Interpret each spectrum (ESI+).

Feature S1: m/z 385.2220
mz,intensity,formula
55.0546,82,C4H7+
67.0545,137,C5H7+
71.0857,65,C5H11+
81.0699,62,C6H9+
83.0855,117,C6H11+
95.0854,999,C7H11+
97.1011,241,C7H13+
99.0804,72,C6H11O+
107.0856,80,C8H11+
109.1011,163,C8H13+
123.0802,73,C8H11O+
125.0960,250,C8H13O+
173.1173,75,C9H17O3+
189.1118,138,C9H17O4+
227.1273,70,C12H19O4+
229.1435,68,C12H21O4+
293.2105,88,C18H29O3+
385.2220,184,C20H33O7+ precursor
Result: Ion formula probably C20H33O7+. This scan alone may not settle the call. tR 4.5 min.

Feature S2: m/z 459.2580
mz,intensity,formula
67.0545,215,C5H7+
83.0857,285,C6H11+
91.0542,197,C7H7+
93.0700,270,C7H9+
97.1011,637,C7H13+
99.0440,223,C5H7O2+
105.0700,199,C8H9+
107.0854,519,C8H11+
109.1011,468,C8H13+
123.0803,205,C8H11O+
125.0960,976,C8H13O+
133.1011,999,C10H13+
151.1115,683,C10H15O+
161.0959,235,C11H13O+
179.1063,387,C11H15O2+
189.1121,546,C9H17O4+
215.1280,196,C11H19O4+
227.1271,311,C12H19O4+
Result: Ion formula probably C23H39O9+. tR 4.5 min.

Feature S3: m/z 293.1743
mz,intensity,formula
81.0700,510,C6H9+
93.0698,514,C7H9+
95.0491,425,C6H7O+
95.0854,751,C7H11+
99.0804,461,C6H11O+
107.0854,565,C8H11+
109.1012,399,C8H13+
119.0854,473,C9H11+
121.1010,412,
123.0803,423,C8H11O+
125.0596,404,C7H9O2+
125.0960,463,C8H13O+
137.0960,403,C9H13O+
149.0960,622,C10H13O+
151.1116,617,C10H15O+
163.1118,544,C11H15O+
275.2002,822,
293.1734,999,C17H25O4+ precursor
Result: Ion formula C17H25O4+; adduct and structure open. May be an in-source fragment. tR 4.6 min.

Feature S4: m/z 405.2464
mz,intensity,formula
81.0699,339,C6H9+
83.0854,332,C6H11+
93.0699,271,C7H9+
97.1012,728,C7H13+
99.0440,301,C5H7O2+
107.0854,599,C8H11+
109.0647,304,C7H9O+
111.0801,274,C7H11O+
119.0856,295,C9H11+
125.0960,999,C8H13O+
127.1116,333,C8H15O+
135.0802,279,C9H11O+
153.0906,332,C9H13O2+
189.1121,804,C9H17O4+
217.1431,451,C11H21O4+
227.1276,358,C12H19O4+
245.1384,369,C12H21O5+
387.2396,712,
Result: Ion formula probably C20H37O8+. tR 4.5 min.

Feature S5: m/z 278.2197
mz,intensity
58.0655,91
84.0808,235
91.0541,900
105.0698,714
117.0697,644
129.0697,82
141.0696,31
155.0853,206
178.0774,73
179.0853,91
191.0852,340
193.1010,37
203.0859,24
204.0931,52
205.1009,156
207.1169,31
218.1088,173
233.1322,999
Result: Low-mass fragments fit 84.0808 C5H10N+, 58.0655 C3H8N+. Often a marker: 84.0808 (lysine or pipecolate immonium); isomers are possible. tR 4.4 min.

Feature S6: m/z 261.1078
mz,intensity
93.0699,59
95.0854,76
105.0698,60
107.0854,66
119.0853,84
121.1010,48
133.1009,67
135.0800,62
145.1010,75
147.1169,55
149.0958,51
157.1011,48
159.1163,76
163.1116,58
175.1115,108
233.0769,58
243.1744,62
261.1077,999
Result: Ion formula probably C10H17N2O6+. The call may need more than this one scan. tR 4.6 min.

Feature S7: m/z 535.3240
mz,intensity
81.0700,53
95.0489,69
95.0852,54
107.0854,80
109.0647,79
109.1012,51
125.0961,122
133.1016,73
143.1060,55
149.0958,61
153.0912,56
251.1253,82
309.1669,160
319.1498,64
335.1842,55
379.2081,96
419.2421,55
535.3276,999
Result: Low-mass fragments fit 153.0912 C9H13O2+, 149.0958 C10H13O+, 133.1016 C10H13+, 125.0961 C8H13O+, 109.1012 C8H13+, 109.0647 C7H9O+, 107.0854 C8H11+, 95.0852 C7H11+, 95.0489 C6H7O+, 81.0700 C6H9+. tR 4.6 min.

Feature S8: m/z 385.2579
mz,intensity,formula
55.0547,261,C4H7+
67.0545,675,C5H7+
71.0857,578,C5H11+
81.0699,345,C6H9+
83.0856,257,C6H11+
93.0698,347,C7H9+
95.0854,999,C7H11+
97.1011,442,C7H13+
99.0803,455,C6H11O+
107.0855,281,C8H11+
109.1010,975,C8H13+
125.0960,498,C8H13O+
139.1117,414,C9H15O+
151.1114,277,C10H15O+
155.1066,393,C9H15O2+
173.1172,720,C9H17O3+
229.1431,572,C12H21O4+
293.2110,780,C18H29O3+
Result: Tentatively the lipid MG 18:3;O2 (C21H36O6, [M+H]+). tR 4.4 min.

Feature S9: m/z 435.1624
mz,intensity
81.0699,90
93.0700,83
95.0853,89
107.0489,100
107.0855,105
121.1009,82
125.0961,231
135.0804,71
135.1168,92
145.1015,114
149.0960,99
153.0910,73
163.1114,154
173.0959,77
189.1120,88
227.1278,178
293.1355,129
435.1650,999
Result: Low-mass fragments fit 163.1114 C11H15O+, 153.0910 C9H13O2+, 149.0960 C10H13O+, 145.1015 C11H13+, 135.1168 C10H15+, 135.0804 C9H11O+, 125.0961 C8H13O+, 107.0855 C8H11+, 107.0489 C7H7O+, 95.0853 C7H11+, 93.0700 C7H9+, 81.0699 C6H9+. Tentative formulas, best first: C20H28NaO9+ (score 0.35, explains 100%). tR 4.6 min.

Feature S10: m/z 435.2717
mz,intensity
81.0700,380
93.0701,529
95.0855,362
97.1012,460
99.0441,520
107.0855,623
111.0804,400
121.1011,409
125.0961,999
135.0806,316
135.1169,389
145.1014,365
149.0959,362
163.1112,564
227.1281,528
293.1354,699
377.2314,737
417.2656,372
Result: Low-mass fragments fit 163.1112 C11H15O+, 149.0959 C10H13O+, 145.1014 C11H13+, 135.1169 C10H15+, 135.0806 C9H11O+, 125.0961 C8H13O+, 111.0804 C7H11O+, 107.0855 C8H11+, 99.0441 C5H7O2+, 97.1012 C7H13+, 95.0855 C7H11+, 93.0701 C7H9+, 81.0700 C6H9+. Tentative formulas, best first: C23H40NaO6+ (score 0.19, explains 96%). tR 4.5 min.

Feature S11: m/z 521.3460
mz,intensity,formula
59.0497,510,C3H7O+
71.0494,633,C4H7O+
93.0699,672,C7H9+
95.0854,679,C7H11+
107.0855,810,C8H11+
109.1011,935,C8H13+
119.0857,532,C9H11+
121.1014,522,
123.0802,996,C8H11O+
125.0962,844,C8H13O+
127.1116,999,C8H15O+
133.1011,627,C10H13+
143.1068,506,C8H15O2+
149.0957,650,C10H13O+
153.0911,512,C9H13O2+
155.1065,880,C9H15O2+
161.0960,708,C11H13O+
163.1114,598,C11H15O+
Result: Ion formula probably C30H49O7+. tR 4.5 min.

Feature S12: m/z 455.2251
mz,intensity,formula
55.0547,9,
67.0546,7,
81.0700,6,
83.0856,17,C6H11+
93.0700,7,
97.1011,48,C7H13+
107.0855,17,C8H11+
125.0960,78,C8H13O+
135.0806,8,
153.0908,7,
171.1016,17,C9H15O3+
189.1119,77,C9H17O4+
211.0939,271,C9H16NaO4+
245.1381,59,C12H21O5+
267.1200,200,C12H20NaO5+
455.2246,999,C21H36NaO9+ precursor
Result: Ion formula probably C21H36NaO9+. tR 4.6 min.

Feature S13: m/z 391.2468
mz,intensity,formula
93.0697,90,C7H9+
95.0856,119,C7H11+
99.0439,135,C5H7O2+
107.0855,88,C8H11+
109.0646,138,C7H9O+
121.1009,99,
123.0803,146,C8H11O+
125.0959,134,C8H13O+
127.1113,124,C8H15O+
133.1009,103,C10H13+
135.0802,89,C9H11O+
145.1012,90,C11H13+
149.0234,154,C8H5O3+
161.0960,103,C11H13O+
163.1113,88,C11H15O+
205.1220,109,C13H17O2+
373.2371,104,C23H33O4+
391.2460,999,C23H35O5+ precursor
Result: Ion formula C23H35O5+; adduct and structure open. This scan alone may not settle the call. tR 4.5 min.

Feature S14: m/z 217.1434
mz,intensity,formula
55.0547,257,C4H7+
81.0700,270,C6H9+
83.0856,310,C6H11+
93.0699,224,C7H9+
95.0854,562,C7H11+
97.1013,683,C7H13+
107.0854,532,C8H11+
119.0856,393,C9H11+
125.0960,821,C8H13O+
131.0854,272,C10H11+
133.1010,326,C10H13+
143.0854,243,
147.1166,281,
157.1015,455,
159.1169,999,
161.0961,215,
199.1481,487,
217.1425,264,C11H21O4+ precursor
Result: Likely formula C11H20O4 ([M+H]+, ion C11H21O4+). tR 4.6 min.

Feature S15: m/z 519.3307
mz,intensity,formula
59.0495,436,C3H7O+
81.0700,436,C6H9+
93.0698,692,C7H9+
95.0491,444,C6H7O+
95.0854,564,C7H11+
99.0441,421,C5H7O2+
107.0856,935,C8H11+
109.0645,670,C7H9O+
109.1010,435,C8H13+
121.1011,476,
123.0805,450,C8H11O+
125.0959,999,C8H13O+
127.1117,464,C8H15O+
149.0957,823,C10H13O+
153.0913,582,C9H13O2+
155.1058,463,C9H15O2+
163.1112,621,C11H15O+
173.1318,513,C13H17+
Result: Ion formula probably C30H47O7+. This ion alone may not settle the call. tR 4.5 min.

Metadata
Source given for the study: environmental samples
Instrument: Q Exactive
Method: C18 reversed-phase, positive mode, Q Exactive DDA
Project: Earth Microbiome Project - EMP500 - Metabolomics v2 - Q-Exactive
